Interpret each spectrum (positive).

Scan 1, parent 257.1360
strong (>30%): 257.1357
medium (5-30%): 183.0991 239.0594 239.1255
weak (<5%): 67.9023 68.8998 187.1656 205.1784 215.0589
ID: Ion formula probably C11H22NaO5+. This scan alone may not settle the call. (p = 0.87). Eluted at 1.2 min.
Ranked candidates for C11H22O5 [M+Na]+: Methyl 3,7,9-trihydroxydecanoate, COC(=O)CC(O)CCCC(O)CC(C)O: 0.06; none of these: 0.94
Peaks: 183.0991 C8H16NaO3+ (loss of C3H6O2); 239.1255 C11H20NaO4+ (loss of H2O); 257.1357 precursor

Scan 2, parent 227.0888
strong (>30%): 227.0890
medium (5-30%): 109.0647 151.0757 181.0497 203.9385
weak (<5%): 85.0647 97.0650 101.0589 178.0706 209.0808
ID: Ion formula probably C9H16NaO5+. This scan alone may not settle the call. Eluted at 1.2 min.

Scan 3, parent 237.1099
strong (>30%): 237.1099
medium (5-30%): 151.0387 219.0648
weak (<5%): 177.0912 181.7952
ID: Ion formula probably C11H18NaO4+. This scan alone may not settle the call. Eluted at 1.2 min.

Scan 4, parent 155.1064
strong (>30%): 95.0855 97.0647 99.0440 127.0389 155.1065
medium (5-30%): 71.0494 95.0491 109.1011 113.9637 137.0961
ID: Ion C9H15O2+, likely [M+H]+ of C9H14O2; structure open. (p = 0.86). Eluted at 1.3 min.
Peaks: 71.0494 C4H7O+ (loss of C5H8O); 95.0491 C6H7O+ (loss of C3H8O); 95.0855 C7H11+ (loss of C2H4O2); 97.0647 C6H9O+ (loss of C3H6O); 99.0440 C5H7O2+ (loss of C4H8); 109.1011 C8H13+ (loss of CH2O2); 137.0961 C9H13O+ (loss of H2O); 155.1065 precursor

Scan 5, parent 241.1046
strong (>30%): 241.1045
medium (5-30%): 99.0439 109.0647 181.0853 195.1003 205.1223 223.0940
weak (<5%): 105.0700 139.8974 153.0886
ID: Ion formula probably C10H18NaO5+. (p = 0.61). Eluted at 1.3 min.
Peaks: 99.0439 C5H7O2+ (loss of C5H11NaO3); 105.0700 C8H9+ (loss of C2H9NaO5); 109.0647 C7H9O+ (loss of C3H9NaO4); 153.0886 C7H14NaO2+ (loss of C3H4O3); 181.0853 C10H13O3+ (loss of H5NaO2); 223.0940 C10H16NaO4+ (loss of H2O); 241.1045 precursor

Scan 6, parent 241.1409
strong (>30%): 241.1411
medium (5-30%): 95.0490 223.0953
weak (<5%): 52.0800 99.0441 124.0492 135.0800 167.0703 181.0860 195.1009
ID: Fragments with one fitting formula: 167.0703 C9H11O3+. Eluted at 1.3 min.

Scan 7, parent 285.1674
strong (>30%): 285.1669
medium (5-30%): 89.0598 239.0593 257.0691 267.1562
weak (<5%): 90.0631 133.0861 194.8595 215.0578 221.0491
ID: Ion formula probably C13H26NaO5+. Eluted at 1.3 min.

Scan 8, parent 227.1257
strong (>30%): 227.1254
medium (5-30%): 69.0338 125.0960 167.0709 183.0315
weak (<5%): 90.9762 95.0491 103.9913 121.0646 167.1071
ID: Fragments with one fitting formula: 125.0960 C8H13O+, 121.0646 C8H9O+. Eluted at 1.4 min.

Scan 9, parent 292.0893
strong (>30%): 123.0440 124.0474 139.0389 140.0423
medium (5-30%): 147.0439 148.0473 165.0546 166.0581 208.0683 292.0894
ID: The ion is C15H15O6+. The selected precursor is its M+1 isotope peak. Eluted at 1.4 min.

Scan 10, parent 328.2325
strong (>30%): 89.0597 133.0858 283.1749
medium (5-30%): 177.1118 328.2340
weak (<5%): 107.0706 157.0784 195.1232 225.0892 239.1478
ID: [M+NH4]+ of C14H30O7; best candidate, uncertain: CCOCCOCCOCCOCCOCCOCCO. Likely class: Organooxygen compounds. (p = 0.63). Eluted at 1.4 min.
Ranked candidates for C14H30O7 [M+NH4]+: CCOCCOCCOCCOCCOCCOCCO: 0.63; none of these: 0.37
Peaks: 89.0597 C4H9O2+; 133.0858 C6H13O3+ (loss of C8H21NO4); 177.1118 C8H17O4+ (loss of C6H17NO3); 195.1232 C8H19O5+ (loss of C6H15NO2); 283.1749 C12H27O7+ (loss of C2H7N); 328.2340 precursor

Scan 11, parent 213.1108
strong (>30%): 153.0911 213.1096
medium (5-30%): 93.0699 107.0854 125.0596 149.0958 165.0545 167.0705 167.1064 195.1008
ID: Mass differences fit H2O to 195.1008, CH2O2 to 167.1064, CH2O2 + H2O to 149.0958. Fragments with one fitting formula: 167.0705 C9H11O3+, 153.0911 C9H13O2+, 149.0958 C10H13O+, 125.0596 C7H9O2+, 107.0854 C8H11+, 93.0699 C7H9+. Eluted at 1.4 min.

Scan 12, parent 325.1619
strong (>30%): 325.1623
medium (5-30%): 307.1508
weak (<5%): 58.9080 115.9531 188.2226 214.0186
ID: Ion formula probably C15H26NaO6+. Eluted at 1.5 min.

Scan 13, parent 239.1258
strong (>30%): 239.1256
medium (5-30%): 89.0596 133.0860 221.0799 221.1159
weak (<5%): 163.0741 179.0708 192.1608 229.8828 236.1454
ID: Ion formula probably C11H20NaO4+. This scan alone may not settle the call. Eluted at 1.5 min.

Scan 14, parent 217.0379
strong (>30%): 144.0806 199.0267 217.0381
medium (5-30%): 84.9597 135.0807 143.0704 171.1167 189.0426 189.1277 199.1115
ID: Mass differences fit H2O to 199.0267. Eluted at 1.5 min.

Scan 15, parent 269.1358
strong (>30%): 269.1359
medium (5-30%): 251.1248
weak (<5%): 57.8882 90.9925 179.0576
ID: Ion formula probably C12H22NaO5+. (p = 0.52). Eluted at 1.5 min.
Peaks: 251.1248 C12H20NaO4+ (loss of H2O); 269.1359 precursor

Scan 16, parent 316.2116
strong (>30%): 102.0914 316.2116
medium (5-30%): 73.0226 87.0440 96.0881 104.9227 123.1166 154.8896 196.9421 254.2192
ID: Ion C16H30NO5+, likely [M+H]+ of C16H29NO5; structure open. (p = 0.85). Eluted at 1.7 min.
Peaks: 87.0440 C4H7O2+; 102.0914 C5H12NO+; 123.1166 C9H15+ (loss of C7H15NO5); 316.2116 precursor

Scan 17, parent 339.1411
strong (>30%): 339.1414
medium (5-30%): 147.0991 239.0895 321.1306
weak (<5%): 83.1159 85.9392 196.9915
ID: Ion formula probably C15H24NaO7+. Eluted at 1.7 min.

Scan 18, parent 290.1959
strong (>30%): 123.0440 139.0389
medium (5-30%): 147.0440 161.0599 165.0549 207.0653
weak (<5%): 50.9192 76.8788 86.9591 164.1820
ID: No confident match or formula. Eluted at 1.7 min.

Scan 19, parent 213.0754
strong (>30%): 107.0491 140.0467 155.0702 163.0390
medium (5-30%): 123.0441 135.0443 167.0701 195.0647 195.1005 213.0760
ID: Likely Danielone, COc1cc(C(=O)CO)cc(OC)c1O (C10H12O5, [M+H]+). Likely class: Organooxygen compounds. (p = 0.75). Eluted at 1.8 min.
Ranked candidates for C10H12O5 [M+H]+: Danielone, COc1cc(C(=O)CO)cc(OC)c1O: 0.75; none of these: 0.25
Peaks: 107.0491 C7H7O+ (loss of C3H6O4); 123.0441 C7H7O2+ (loss of C3H6O3); 135.0443 C8H7O2+ methylenedioxybenzyl or methoxybenzoyl; 140.0467 C7H8O3+•; 155.0702 C8H11O3+ (*c1cc(OC)c(O)c(OC)c1); 163.0390 C9H7O3+ (loss of CH6O2); 167.0701 C9H11O3+ (loss of CH2O2); 195.0647 C10H11O4+ (loss of H2O); 213.0760 precursor

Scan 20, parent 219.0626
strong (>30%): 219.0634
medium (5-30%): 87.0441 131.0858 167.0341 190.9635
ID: Ion C10H12NaO4+, likely [M+Na]+ of C10H12O4; structure open. (p = 0.78). Eluted at 1.9 min.
Ranked candidates for C10H12O4 [M+Na]+: Xanthoxylin, COc1cc(O)c(C(C)=O)c(OC)c1: 0.30; 2-(3-hydroxyphenoxy)ethyl acetate, CC(=O)OCCOc1cccc(O)c1: 0.06; none of these: 0.64
Peaks: 87.0441 C4H7O2+ (loss of C6H5NaO2); 167.0341 C8H7O4+ (loss of C2H5Na); 219.0634 precursor

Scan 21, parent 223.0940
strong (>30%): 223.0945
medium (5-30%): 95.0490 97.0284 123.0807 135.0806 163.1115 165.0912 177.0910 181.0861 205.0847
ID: Ion C10H16NaO4+, likely [M+Na]+ of C10H16O4; structure open. (p = 0.72). Eluted at 1.9 min.
Peaks: 95.0490 C6H7O+ (loss of C4H9NaO3); 97.0284 C5H5O2+ (loss of C5H11NaO2); 123.0807 C8H11O+ (loss of C2H5NaO3); 135.0806 C9H11O+ (loss of CH5NaO3); 165.0912 C10H13O2+ (loss of H3NaO2); 181.0861 C10H13O3+ (loss of H3NaO); 223.0945 precursor

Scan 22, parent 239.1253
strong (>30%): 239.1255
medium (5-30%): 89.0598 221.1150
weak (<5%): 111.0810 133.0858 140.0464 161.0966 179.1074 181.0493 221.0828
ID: Ion C11H20NaO4+, likely [M+Na]+ of C11H20O4; structure open. This scan alone may not settle the call. (p = 0.93). Eluted at 1.9 min.
Peaks: 89.0598 C4H9O2+ (loss of C7H11NaO2); 111.0810 C7H11O+ (loss of C4H9NaO3); 133.0858 C6H13O3+ (loss of C5H7NaO); 161.0966 C11H13O+ (loss of H7NaO3); 179.1074 C11H15O2+ (loss of H5NaO2); 221.1150 C11H18NaO3+ (loss of H2O); 239.1255 precursor

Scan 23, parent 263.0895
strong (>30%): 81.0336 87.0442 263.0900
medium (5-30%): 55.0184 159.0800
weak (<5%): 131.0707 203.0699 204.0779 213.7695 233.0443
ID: Fragments with one fitting formula: 159.0800 C11H11O+, 131.0707 C6H11O3+, 87.0442 C4H7O2+, 81.0336 C5H5O+. Eluted at 1.9 min.

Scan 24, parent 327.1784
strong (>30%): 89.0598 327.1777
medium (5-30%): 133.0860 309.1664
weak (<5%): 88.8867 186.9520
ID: Ion formula probably C15H28NaO6+. This scan alone may not settle the call. (p = 0.84). Eluted at 2.0 min.
Peaks: 89.0598 C4H9O2+; 133.0860 C6H13O3+ (loss of C9H15NaO3); 309.1664 C15H26NaO5+ (loss of H2O); 327.1777 precursor

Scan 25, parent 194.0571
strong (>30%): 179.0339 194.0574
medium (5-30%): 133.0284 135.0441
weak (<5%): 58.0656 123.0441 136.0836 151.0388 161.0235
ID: Reads as calcium adduct ion (CaC4H14N2O4+). (p = 0.63). Eluted at 2.1 min.

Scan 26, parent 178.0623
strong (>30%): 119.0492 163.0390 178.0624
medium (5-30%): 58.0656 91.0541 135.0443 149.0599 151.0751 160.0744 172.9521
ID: Reads as calcium adduct ion (CaC4H14N2O3+). (p = 0.57). Eluted at 2.1 min.

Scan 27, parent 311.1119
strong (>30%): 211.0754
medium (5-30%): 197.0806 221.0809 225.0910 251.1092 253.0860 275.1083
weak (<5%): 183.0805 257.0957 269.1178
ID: Ion formula probably C15H19O7+. (p = 0.78). Eluted at 2.1 min.
Peaks: 197.0806 C10H13O4+ (loss of C5H6O3); 211.0754 C14H11O2+ (loss of CH8O5); 221.0809 C12H13O4+ (loss of C3H6O3)

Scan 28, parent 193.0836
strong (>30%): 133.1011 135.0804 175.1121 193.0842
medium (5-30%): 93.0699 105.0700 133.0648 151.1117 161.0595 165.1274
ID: Ion C9H14NaO3+, likely [M+Na]+ of C9H14O3; structure open. (p = 0.71). Eluted at 2.1 min.
Peaks: 93.0699 C7H9+ (loss of C2H5NaO3); 105.0700 C8H9+ (loss of CH5NaO3); 133.0648 C9H9O+ (loss of H5NaO2); 135.0804 C9H11O+ (loss of H3NaO2); 193.0842 precursor

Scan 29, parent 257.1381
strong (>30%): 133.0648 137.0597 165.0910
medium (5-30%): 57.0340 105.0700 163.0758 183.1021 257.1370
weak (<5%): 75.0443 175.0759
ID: [M+H]+ of C13H20O5; best candidate, uncertain: 2-[4-(3-Hydroxypropyl)-2-methoxyphenoxy]-1,3-propanediol, COc1cc(CCCO)ccc1OC(CO)CO. Likely class: Phenol ethers. (p = 0.65). Eluted at 2.1 min.
Ranked candidates for C13H20O5 [M+H]+: 2-[4-(3-Hydroxypropyl)-2-methoxyphenoxy]-1,3-propanediol, COc1cc(CCCO)ccc1OC(CO)CO: 0.65; none of these: 0.35
Peaks: 57.0340 C3H5O+; 75.0443 C3H7O2+ (loss of C10H14O3); 105.0700 C8H9+ (loss of C5H12O5); 133.0648 C9H9O+ (loss of C4H12O4); 137.0597 C8H9O2+ (loss of C5H12O3); 163.0758 C10H11O2+ (loss of C3H10O3); 165.0910 C10H13O2+ (loss of C3H8O3); 175.0759 C11H11O2+ (loss of C2H10O3); 183.1021 C10H15O3+ (loss of C3H6O2); 257.1370 precursor

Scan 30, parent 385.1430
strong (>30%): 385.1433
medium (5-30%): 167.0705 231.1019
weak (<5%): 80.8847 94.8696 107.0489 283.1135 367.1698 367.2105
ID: Ranked ion formulas (unconfirmed): C25H21O4+, score 0.53. The first would be C25H20O4 as [M+H]+. If C25H21O4+: fragment formulas: 231.1019 C14H15O3+, 167.0705 C9H11O3+, 107.0489 C7H7O+. Eluted at 2.1 min.

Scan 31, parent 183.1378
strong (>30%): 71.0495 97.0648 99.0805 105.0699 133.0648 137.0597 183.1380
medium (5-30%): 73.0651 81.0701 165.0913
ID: Ion C11H19O2+, likely [M+H]+ of C11H18O2; structure open. (p = 0.81). Eluted at 2.1 min.
Peaks: 71.0495 C4H7O+ (loss of C7H12O); 73.0651 C4H9O+ (loss of C7H10O); 81.0701 C6H9+ (loss of C5H10O2); 97.0648 C6H9O+ (loss of C5H10O); 99.0805 C6H11O+ (loss of C5H8O); 105.0699 C8H9+ (loss of C3H10O2); 183.1380 precursor

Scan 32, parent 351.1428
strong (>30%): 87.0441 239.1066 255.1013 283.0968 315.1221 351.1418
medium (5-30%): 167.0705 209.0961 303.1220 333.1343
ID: Ion formula probably C18H23O7+. This ion alone may not settle the call. (p = 0.66). Eluted at 2.2 min.
Peaks: 87.0441 C4H7O2+; 167.0705 C9H11O3+ (loss of C9H12O4); 209.0961 C15H13O+ (loss of C3H10O6); 239.1066 C16H15O2+ (loss of C2H8O5); 255.1013 C16H15O3+ (loss of C2H8O4); 283.0968 C17H15O4+ (loss of CH8O3); 303.1220 C17H19O5+ (loss of CH4O2); 315.1221 C18H19O5+ (loss of 2 H2O); 351.1418 precursor

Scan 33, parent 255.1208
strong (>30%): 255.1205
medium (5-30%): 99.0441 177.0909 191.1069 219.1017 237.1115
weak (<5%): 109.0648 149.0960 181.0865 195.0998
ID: Mass differences fit H2O to 237.1115, C2H4O2 to 195.0998. Fragments with one fitting formula: 149.0960 C10H13O+, 109.0648 C7H9O+, 99.0441 C5H7O2+. Eluted at 2.2 min.

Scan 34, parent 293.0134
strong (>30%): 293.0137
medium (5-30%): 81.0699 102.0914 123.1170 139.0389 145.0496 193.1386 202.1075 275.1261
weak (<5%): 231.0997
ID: The ion is C9H10N4NaO2S2+. This ion alone may not settle the call. Eluted at 2.2 min.

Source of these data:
Species: Homo sapiens
Acquired on: Q Exactive
Study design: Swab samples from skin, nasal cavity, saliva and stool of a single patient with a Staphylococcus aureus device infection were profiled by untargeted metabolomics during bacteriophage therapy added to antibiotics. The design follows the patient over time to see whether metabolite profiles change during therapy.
Time: day 11
Extract: ethanol-water (1:1)
Material: nasal cavity swab
Treatment: bacteriophage therapy with antibiotics
Method: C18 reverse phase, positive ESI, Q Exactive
Clinical group: Staphylococcus aureus device infection
Study: Bacteriophage
MassIVE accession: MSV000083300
